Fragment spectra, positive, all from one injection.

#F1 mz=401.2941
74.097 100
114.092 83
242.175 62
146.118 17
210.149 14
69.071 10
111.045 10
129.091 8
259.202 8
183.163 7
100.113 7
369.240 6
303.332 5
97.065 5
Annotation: Small ions: 129.091 C7H13O2+, 114.092 C6H12NO+, 111.045 C6H7O2+, 100.113 C6H14N+, 74.097 C4H12N+, 69.071 C5H9+. No confident formula. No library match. It comes off at 5.7 min.

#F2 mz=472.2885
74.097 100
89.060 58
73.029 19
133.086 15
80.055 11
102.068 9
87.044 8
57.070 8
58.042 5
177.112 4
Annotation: Small ions: 133.086 C6H13O3+, 89.060 C4H9O2+, 87.044 C4H7O2+, 74.097 C4H12N+, 73.029 C3H5O2+, 57.070 C4H9+. Commonly read as 89.060 (polyethylene glycol unit), though other structures fit. No confident formula. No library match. It comes off at 4.8 min.

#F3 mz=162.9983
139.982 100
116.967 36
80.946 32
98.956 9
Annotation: Likely inorganic or metal-containing ion. Estimated probability 0.80. It comes off at 4.8 min.

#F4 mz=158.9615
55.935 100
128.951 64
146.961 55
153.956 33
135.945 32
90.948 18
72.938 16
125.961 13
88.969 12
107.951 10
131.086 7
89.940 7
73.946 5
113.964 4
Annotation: Likely inorganic or metal-containing ion. Estimated probability 0.80. It comes off at 4.9 min.

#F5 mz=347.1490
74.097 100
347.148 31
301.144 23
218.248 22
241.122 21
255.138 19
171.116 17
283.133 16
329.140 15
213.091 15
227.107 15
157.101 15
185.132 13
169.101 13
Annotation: C19H23O6+; most likely C19H22O6 as [M+H]+. No structure assigned. Estimated probability 0.91. It comes off at 4.8 min.
Peaks: 157.101 C12H13+ | 171.116 C13H15+ | 185.132 C14H17+ | 213.091 C14H13O2+ | 227.107 C15H15O2+ | 241.122 C16H17O2+ | 255.138 C17H19O2+ loss of C2H4O4 | 301.144 C18H21O4+ loss of CH2O2 | 329.140 C19H21O5+ loss of H2O | 347.148 C19H23O6+ precursor

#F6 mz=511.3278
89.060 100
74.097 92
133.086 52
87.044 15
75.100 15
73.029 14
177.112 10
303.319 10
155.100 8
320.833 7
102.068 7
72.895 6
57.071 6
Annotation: Small ions: 133.086 C6H13O3+, 89.060 C4H9O2+, 87.044 C4H7O2+, 74.097 C4H12N+, 73.029 C3H5O2+, 57.071 C4H9+. Commonly read as 133.086 (polyethylene glycol unit), 89.060 (polyethylene glycol unit), though other structures fit. No confident formula. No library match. It comes off at 4.9 min.

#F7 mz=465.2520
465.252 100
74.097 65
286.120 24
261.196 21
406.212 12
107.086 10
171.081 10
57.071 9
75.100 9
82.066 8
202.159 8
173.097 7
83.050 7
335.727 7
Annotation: Small ions: 107.086 C8H11+, 82.066 C5H8N+, 74.097 C4H12N+. No confident formula. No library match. It comes off at 5.0 min.

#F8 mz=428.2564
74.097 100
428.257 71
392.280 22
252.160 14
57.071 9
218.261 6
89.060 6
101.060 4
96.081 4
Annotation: Ranked ion formulas (unconfirmed): C22H39NO5P+ 0.55; C23H39ClNO4+ 0.14. Top candidate: [M+H]+ of C22H38NO5P. Under C22H39NO5P+: fragments: 101.060 C5H9O2+, 96.081 C6H10N+, 74.097 C4H12N+, 57.071 C4H9+. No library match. It comes off at 5.3 min.

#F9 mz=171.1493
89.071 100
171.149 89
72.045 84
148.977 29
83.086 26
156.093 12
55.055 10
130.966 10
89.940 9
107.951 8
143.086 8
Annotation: Tentatively 3-Cyclohexyl-1,1-dimethylurea, CN(C)C(=O)NC1CCCCC1 (C9H18N2O, [M+H]+). Estimated probability 0.55. It comes off at 5.6 min.
Ranked candidates for C9H18N2O [M+H]+: 0.55 3-Cyclohexyl-1,1-dimethylurea, CN(C)C(=O)NC1CCCCC1 | 0.45 not listed
Peaks: 55.055 C4H7+ | 72.045 C3H6NO+ loss of C6H13N | 83.086 C6H11+ loss of C3H8N2O | 89.071 C3H9N2O+ loss of C6H10 | 171.149 C9H19N2O+ precursor

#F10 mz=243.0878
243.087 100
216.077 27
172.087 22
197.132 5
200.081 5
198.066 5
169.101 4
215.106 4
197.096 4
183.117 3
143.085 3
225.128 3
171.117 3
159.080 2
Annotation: Tentatively lumichrome, Cc1cc2nc3[nH]c(=O)[nH]c(=O)c3nc2cc1C (C12H10N4O2, [M+H]+). Estimated probability 0.66. It comes off at 4.6 min.
Ranked candidates for C12H10N4O2 [M+H]+: 0.66 lumichrome, Cc1cc2nc3[nH]c(=O)[nH]c(=O)c3nc2cc1C | 0.07 8,9-dimethyl-1H-pyrimido[5,4-c]cinnoline-2,4-dione, Cc1cc2nnc3c(=O)[nH]c(=O)[nH]c3c2cc1C | 0.27 not listed
Peaks: 172.087 C10H10N3+ loss of C2HNO2 | 198.066 C11H8N3O+ loss of CH3NO | 216.077 C11H10N3O2+ loss of HCN | 243.087 C12H11N4O2+ precursor

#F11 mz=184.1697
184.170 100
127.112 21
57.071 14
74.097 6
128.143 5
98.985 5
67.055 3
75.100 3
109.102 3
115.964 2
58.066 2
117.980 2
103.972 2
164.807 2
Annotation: Tentatively N-cyclopropyloctanamide, CCCCCCCC(=O)NC1CC1 (C11H21NO, [M+H]+). Estimated probability 0.64. It comes off at 4.6 min.
Ranked candidates for C11H21NO [M+H]+: 0.64 N-cyclopropyloctanamide, CCCCCCCC(=O)NC1CC1 | 0.36 not listed
Peaks: 57.071 C4H9+ | 58.066 C3H8N+ | 67.055 C5H7+ | 74.097 C4H12N+ | 109.102 C8H13+ loss of C3H9NO | 127.112 C8H15O+ loss of C3H7N | 128.143 C8H18N+ loss of C3H4O | 184.170 C11H22NO+ precursor

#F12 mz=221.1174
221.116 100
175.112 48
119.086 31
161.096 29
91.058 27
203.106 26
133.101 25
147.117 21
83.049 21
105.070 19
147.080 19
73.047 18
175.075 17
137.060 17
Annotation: Mass differences fit H2O to 203.106, CH2O2 to 175.112, C2H4O2 to 161.096, C2H2O3 to 147.117. Ranked ion formulas (unconfirmed): C13H17O3+ 0.90. Top candidate: [M+H]+ of C13H16O3. Under C13H17O3+: assigned ions: 203.106 C13H15O2+, 175.112 C12H15O+, 175.075 C11H11O2+, 161.096 C11H13O+, 147.117 C11H15+, 147.080 C10H11O+, 137.060 C8H9O2+, 133.101 C10H13+, 119.086 C9H11+, 105.070 C8H9+, 83.049 C5H7O+. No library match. It comes off at 4.8 min.

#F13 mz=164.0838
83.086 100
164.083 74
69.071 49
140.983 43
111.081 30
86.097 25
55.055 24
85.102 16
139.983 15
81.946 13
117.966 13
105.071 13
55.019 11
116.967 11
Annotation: Small ions: 111.081 C7H11O+, 105.071 C8H9+, 86.097 C5H12N+, 85.102 C6H13+, 83.086 C6H11+, 69.071 C5H9+, 55.055 C4H7+. Commonly read as 86.097 (leucine or isoleucine immonium), though other structures fit. No confident formula. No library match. It comes off at 4.7 min.

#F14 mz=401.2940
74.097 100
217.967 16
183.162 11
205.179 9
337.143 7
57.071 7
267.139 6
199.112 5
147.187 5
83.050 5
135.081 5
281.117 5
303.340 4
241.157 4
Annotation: Small ions: 83.050 C5H7O+, 74.097 C4H12N+, 57.071 C4H9+. No confident formula. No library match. It comes off at 5.1 min.

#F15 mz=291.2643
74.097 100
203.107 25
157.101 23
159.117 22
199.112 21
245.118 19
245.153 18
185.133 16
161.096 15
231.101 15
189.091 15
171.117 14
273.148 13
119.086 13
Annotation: Small ions: 74.097 C4H12N+. No confident formula. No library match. It comes off at 5.0 min.

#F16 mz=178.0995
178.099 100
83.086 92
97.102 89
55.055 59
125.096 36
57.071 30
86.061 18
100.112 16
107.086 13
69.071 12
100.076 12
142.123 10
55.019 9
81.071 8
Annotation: C8H17ClNO+; most likely C8H16ClNO as [M+H]+. No structure assigned. Estimated probability 0.89. It comes off at 5.8 min.
Ranked candidates for C8H16ClNO [M+H]+: 0.34 8-chlorooctanamide, NC(=O)CCCCCCCCl | 0.06 3-chlorooctanamide, CCCCCC(Cl)CC(N)=O | 0.60 not listed
Peaks: 55.019 C3H3O+ | 55.055 C4H7+ | 57.071 C4H9+ | 69.071 C5H9+ | 81.071 C6H9+ loss of C2H8ClNO | 83.086 C6H11+ loss of C2H6ClNO | 86.061 C4H8NO+ loss of C4H9Cl | 97.102 C7H13+ loss of CH4ClNO | 100.076 C5H10NO+ loss of C3H7Cl | 100.112 C6H14N+ loss of C2H3ClO | 142.123 C8H16NO+ loss of HCl | 178.099 C8H17ClNO+ precursor

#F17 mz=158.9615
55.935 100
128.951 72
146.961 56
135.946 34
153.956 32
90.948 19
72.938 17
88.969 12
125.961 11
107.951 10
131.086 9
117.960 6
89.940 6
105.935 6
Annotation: Likely inorganic or metal-containing ion. Estimated probability 0.80. It comes off at 5.8 min.

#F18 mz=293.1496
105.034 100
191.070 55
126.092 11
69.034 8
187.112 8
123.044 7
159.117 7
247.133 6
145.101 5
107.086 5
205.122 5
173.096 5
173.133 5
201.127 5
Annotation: Ranked ion formulas (unconfirmed): C15H21N2O4+ 0.58. Top candidate: [M+H]+ of C15H20N2O4. Under C15H21N2O4+: assigned ions: 201.127 C14H17O+, 191.070 C11H11O3+, 187.112 C13H15O+, 173.133 C13H17+, 173.096 C12H13O+, 159.117 C12H15+, 145.101 C11H13+, 126.092 C7H12NO+, 123.044 C7H7O2+, 107.086 C8H11+, 105.034 C7H5O+, 69.034 C4H5O+. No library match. It comes off at 5.6 min.

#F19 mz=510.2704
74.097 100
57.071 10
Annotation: Small ions: 74.097 C4H12N+, 57.071 C4H9+. Ranked ion formulas (unconfirmed): C26H40NO9+ 0.63. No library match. It comes off at 5.5 min.

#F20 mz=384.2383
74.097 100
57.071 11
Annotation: Ion formula probably C20H34NO6+. Estimated probability 0.71. It comes off at 5.1 min.
Peaks: 57.071 C4H9+ | 74.097 C4H12N+

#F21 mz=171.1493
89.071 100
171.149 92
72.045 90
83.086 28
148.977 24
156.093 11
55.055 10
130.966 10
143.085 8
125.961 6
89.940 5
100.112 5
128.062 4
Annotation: Tentatively 3-Cyclohexyl-1,1-dimethylurea, CN(C)C(=O)NC1CCCCC1 (C9H18N2O, [M+H]+). Estimated probability 0.55. It comes off at 4.6 min.
Ranked candidates for C9H18N2O [M+H]+: 0.55 3-Cyclohexyl-1,1-dimethylurea, CN(C)C(=O)NC1CCCCC1 | 0.45 not listed
Peaks: 55.055 C4H7+ | 72.045 C3H6NO+ loss of C6H13N | 83.086 C6H11+ loss of C3H8N2O | 89.071 C3H9N2O+ loss of C6H10 | 100.112 C6H14N+ loss of C3H5NO | 171.149 C9H19N2O+ precursor

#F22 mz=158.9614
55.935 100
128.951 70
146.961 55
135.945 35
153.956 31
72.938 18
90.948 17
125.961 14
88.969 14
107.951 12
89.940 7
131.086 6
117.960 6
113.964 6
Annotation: Likely inorganic or metal-containing ion. Estimated probability 0.80. It comes off at 5.3 min.

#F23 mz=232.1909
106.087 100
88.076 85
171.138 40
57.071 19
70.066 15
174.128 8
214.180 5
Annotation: [M+H]+ of C12H25NO3, probably N,N-bis(2-hydroxyethyl)octanamide, CCCCCCCC(=O)N(CCO)CCO. Likely class: Fatty Acyls. Estimated probability 0.77. It comes off at 5.7 min.
Ranked candidates for C12H25NO3 [M+H]+: 0.77 N,N-bis(2-hydroxyethyl)octanamide, CCCCCCCC(=O)N(CCO)CCO | 0.23 not listed
Peaks: 57.071 C4H9+ (*CCCC) | 70.066 C4H8N+ | 88.076 C4H10NO+ | 106.087 C4H12NO2+ (*N(CCO)CCO) | 171.138 C10H19O2+ loss of C2H7NO | 214.180 C12H24NO2+ loss of H2O

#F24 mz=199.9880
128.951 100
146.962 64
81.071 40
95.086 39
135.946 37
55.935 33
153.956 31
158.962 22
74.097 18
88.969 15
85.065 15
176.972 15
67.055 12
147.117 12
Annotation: Reads as iron adduct ion (FeC5H8N2O3+). Estimated probability 0.97. It comes off at 5.5 min.

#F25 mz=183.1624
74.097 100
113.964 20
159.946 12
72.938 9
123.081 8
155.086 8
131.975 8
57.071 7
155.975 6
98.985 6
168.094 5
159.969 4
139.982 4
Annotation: Small ions: 74.097 C4H12N+. No confident formula. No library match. It comes off at 6.0 min.

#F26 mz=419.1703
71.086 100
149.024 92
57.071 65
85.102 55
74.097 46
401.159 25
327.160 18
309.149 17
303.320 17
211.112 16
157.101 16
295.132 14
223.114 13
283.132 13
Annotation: C22H27O8+; most likely C22H26O8 as [M+H]+. No structure assigned. Estimated probability 0.72. It comes off at 5.1 min.
Peaks: 57.071 C4H9+ | 71.086 C5H11+ | 85.102 C6H13+ | 149.024 C8H5O3+ | 157.101 C12H13+ | 211.112 C15H15O+ | 309.149 C20H21O3+ | 327.160 C20H23O4+ loss of C2H4O4

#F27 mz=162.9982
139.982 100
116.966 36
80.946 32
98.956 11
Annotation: Likely inorganic or metal-containing ion. Estimated probability 0.80. It comes off at 5.4 min.

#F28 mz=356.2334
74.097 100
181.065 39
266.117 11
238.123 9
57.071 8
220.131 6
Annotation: Ranked ion formulas (unconfirmed): C21H30N3O2+ 0.85. Top candidate: [M+H]+ of C21H29N3O2. Under C21H30N3O2+: assigned ions: 238.123 C16H16NO+, 181.065 C13H9O+, 74.097 C4H12N+, 57.071 C4H9+. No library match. It comes off at 5.7 min.

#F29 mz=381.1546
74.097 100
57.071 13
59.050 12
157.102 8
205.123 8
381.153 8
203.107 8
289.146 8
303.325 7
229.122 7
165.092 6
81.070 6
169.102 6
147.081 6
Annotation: Ion formula probably C19H25O8+. Much of the strong signal is not assigned to this ion. It comes off at 5.6 min.

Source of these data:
Source given for the study: environmental samples
Instrument: Q Exactive HF
Preparation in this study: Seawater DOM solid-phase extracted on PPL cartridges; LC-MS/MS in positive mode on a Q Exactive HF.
Sample: method: LC-MS/MS positive mode, Q Exactive HF; material: seawater dissolved organic matter; extract: PPL solid-phase extraction; setting: ocean cast 12
Data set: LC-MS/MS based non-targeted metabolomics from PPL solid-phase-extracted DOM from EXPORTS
Keywords: DOM, LC-MS/MS
Repository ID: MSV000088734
